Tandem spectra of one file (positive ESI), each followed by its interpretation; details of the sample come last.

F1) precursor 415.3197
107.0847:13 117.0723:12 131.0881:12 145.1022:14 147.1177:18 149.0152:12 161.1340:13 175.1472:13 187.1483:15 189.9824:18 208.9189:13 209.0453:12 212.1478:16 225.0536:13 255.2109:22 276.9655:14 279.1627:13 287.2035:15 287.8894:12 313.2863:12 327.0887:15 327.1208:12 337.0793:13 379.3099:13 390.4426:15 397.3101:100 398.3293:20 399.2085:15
Composition C27H43O3+; not identified further. Much of the strong signal is not assigned to this ion. Elutes at 417 s.

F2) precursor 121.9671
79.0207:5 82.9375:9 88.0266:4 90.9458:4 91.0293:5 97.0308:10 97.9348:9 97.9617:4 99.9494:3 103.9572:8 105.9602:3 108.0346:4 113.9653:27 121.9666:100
Reads as inorganic or metal-containing ion. Elutes at 417 s.

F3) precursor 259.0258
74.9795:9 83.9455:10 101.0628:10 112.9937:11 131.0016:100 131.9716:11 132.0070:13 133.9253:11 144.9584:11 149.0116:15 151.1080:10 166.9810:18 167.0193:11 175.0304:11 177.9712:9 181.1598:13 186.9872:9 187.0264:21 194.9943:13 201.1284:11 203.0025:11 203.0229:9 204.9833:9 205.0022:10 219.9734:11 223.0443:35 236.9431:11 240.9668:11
Reads as iron adduct ion (FeC9H15O5+). This scan alone may not settle the call. Elutes at 420 s.

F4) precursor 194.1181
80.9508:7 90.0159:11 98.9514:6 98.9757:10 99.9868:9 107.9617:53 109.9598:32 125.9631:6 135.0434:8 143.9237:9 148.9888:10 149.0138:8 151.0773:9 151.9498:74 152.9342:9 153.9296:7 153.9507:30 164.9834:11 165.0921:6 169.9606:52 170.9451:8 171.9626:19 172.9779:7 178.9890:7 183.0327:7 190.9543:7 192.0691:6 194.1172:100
Ion formula probably C11H16NO2+. This scan alone may not settle the call. Much of the strong signal is not assigned to this ion. Elutes at 421 s.

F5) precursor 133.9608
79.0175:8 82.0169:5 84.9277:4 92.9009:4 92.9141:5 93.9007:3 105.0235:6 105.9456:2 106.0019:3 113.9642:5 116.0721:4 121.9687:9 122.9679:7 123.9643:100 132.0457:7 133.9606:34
Reads as inorganic or metal-containing ion. This scan alone may not settle the call. Elutes at 423 s.

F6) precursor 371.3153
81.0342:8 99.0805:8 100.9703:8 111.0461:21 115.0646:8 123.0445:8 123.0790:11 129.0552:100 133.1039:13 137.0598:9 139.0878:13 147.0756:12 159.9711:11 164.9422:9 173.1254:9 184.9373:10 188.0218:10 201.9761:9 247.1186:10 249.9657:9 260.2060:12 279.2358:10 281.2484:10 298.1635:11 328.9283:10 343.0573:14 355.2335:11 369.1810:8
Ion formula probably C22H43O4+. Much of the strong signal is not assigned to this ion. Elutes at 423 s.

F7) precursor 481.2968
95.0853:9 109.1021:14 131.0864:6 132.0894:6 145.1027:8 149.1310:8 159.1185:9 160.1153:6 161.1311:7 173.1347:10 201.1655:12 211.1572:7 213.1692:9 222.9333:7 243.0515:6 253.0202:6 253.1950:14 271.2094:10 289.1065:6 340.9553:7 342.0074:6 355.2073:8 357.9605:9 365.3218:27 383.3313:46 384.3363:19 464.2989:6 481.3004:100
Ion formula probably C27H45O5S+. This scan alone may not settle the call. Elutes at 425 s.

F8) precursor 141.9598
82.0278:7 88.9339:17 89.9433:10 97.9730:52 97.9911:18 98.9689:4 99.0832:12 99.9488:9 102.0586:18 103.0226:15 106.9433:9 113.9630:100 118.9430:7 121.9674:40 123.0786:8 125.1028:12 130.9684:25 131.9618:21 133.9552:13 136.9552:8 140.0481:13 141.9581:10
Reads as inorganic or metal-containing ion. Elutes at 427 s.

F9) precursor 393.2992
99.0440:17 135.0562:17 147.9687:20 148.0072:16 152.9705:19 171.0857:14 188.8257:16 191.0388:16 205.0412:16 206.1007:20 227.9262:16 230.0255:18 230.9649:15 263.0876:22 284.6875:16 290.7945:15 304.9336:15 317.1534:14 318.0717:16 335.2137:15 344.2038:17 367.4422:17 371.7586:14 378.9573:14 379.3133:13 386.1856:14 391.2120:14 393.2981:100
Ion formula probably C22H42NaO4+. Another ion of the same compound would help confirm this. Much of the strong signal is not assigned to this ion. Elutes at 430 s.

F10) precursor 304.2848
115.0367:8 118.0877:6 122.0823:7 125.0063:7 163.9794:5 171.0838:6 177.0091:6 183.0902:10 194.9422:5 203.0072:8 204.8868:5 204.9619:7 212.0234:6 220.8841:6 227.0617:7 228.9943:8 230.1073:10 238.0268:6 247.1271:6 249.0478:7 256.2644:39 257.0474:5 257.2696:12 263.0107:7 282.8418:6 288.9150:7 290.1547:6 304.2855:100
Ion formula probably C17H38NO3+. Elutes at 434 s.

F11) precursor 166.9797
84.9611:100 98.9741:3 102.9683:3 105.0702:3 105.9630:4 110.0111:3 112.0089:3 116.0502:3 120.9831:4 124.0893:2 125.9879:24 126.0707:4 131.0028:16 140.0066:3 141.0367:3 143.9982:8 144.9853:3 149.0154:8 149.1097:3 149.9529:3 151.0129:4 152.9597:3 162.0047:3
Reads as iron adduct ion (FeC6H7O2+). Elutes at 435 s.

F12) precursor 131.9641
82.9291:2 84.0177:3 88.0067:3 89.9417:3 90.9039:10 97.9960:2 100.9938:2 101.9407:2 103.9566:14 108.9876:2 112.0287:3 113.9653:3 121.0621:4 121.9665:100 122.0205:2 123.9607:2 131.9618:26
Reads as inorganic or metal-containing ion. Elutes at 440 s.

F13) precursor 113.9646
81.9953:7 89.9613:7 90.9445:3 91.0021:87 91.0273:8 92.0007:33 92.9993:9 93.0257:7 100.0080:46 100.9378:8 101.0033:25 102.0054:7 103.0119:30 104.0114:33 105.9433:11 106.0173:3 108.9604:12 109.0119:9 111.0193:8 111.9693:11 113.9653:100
Reads as iron adduct ion (FeC2H4NO+). This scan alone may not settle the call. Elutes at 441 s.

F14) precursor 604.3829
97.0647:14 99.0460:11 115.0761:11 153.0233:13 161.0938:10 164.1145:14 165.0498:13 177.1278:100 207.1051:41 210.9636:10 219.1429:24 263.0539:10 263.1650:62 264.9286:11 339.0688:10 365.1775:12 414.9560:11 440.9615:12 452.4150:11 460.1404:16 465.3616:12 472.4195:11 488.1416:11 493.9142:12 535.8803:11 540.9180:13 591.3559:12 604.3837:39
Ion formula probably C34H54NO8+. Elutes at 442 s.

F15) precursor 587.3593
87.0442:20[C4H7O2+] 121.0668:11 161.0947:10 163.0741:41 177.1281:64[C12H17O+] 207.1012:47[C12H15O3+] 217.1296:22 218.1272:11 223.8973:12 240.8018:10 257.1100:10 263.1640:100[C16H23O3+] 264.1545:13 269.0697:10 298.0696:13[C13H14O8+•] 311.1813:11 322.1125:11 348.3994:11 380.0421:10 383.9564:10 427.5208:10 429.0836:17 432.8951:11 440.9470:10 444.8379:10 475.2342:13[C26H35O8+] 504.0095:13 530.9042:15
[M+H]+ of C34H50O8; a weak lead is Cc1cc(CCC(=O)OCCOCCOCCOC(=O)CCc2cc(C)c(O)c(C(C)(C)C)c2)cc(C(C)(C)C)c1O or something close to it. Class: Benzene and substituted derivatives. Elutes at 442 s.
Possible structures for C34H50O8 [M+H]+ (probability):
  Cc1cc(CCC(=O)OCCOCCOCCOC(=O)CCc2cc(C)c(O)c(C(C)(C)C)c2)cc(C(C)(C)C)c1O: 43%
  not listed: 57%

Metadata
Organism or sample type: Mus musculus
MS platform: maXis 4G
Preparation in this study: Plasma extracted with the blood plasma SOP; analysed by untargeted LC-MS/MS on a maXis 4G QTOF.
Group: germ-free mouse
Dataset: Nobel twin study blood plasma
Tags: blood, serum, twins, NAFLD, Cirrhosis
